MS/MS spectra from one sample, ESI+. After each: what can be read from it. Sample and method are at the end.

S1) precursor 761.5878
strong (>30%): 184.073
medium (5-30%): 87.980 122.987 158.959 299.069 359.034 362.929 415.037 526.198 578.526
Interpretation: A weak lead: PC 34:1, C42H82NO8P, [M+H]+. What was isolated is the M+1 isotope of that ion. RT 10.7 min.

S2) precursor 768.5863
strong (>30%): 184.074
medium (5-30%): 125.000 [C2H6O4P+] 146.982 185.077 195.002 577.512 707.491 709.521 [C41H74O7P+ (loss of C3H9N)]
weak (<5%): 164.004
Interpretation: Likely the lipid PC O-36:4 (C44H82NO7P, [M+H]+). RT 9.3 min.

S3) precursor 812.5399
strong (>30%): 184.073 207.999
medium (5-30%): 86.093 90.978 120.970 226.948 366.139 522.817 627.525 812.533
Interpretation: Best ion formula, uncertain: C44H79NO10P+. Class: Glycerophospholipids. RT 13.3 min.

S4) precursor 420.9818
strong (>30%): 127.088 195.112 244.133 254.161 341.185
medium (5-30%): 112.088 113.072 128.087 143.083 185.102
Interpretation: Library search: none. Formula: undetermined. Small ions: 127.088 C6H11N2O+. RT 2.8 min.

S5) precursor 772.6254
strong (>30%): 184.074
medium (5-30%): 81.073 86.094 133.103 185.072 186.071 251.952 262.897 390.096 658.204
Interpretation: Best ion formula, uncertain: C44H87NO7P+. This scan alone may not settle the call. RT 6.6 min.

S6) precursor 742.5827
strong (>30%): 184.074
medium (5-30%): 86.098 135.004 180.157 195.000 242.934 478.922 537.505 [C38H65O+] 605.555 684.490
Interpretation: Best ion formula, uncertain: C41H81N3O6P+. RT 8.0 min.

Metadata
Source: Homo sapiens
MS platform: maXis
Material: sputum
Method: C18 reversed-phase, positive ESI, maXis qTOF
Project: Cross Sectional CF Sputum Samples
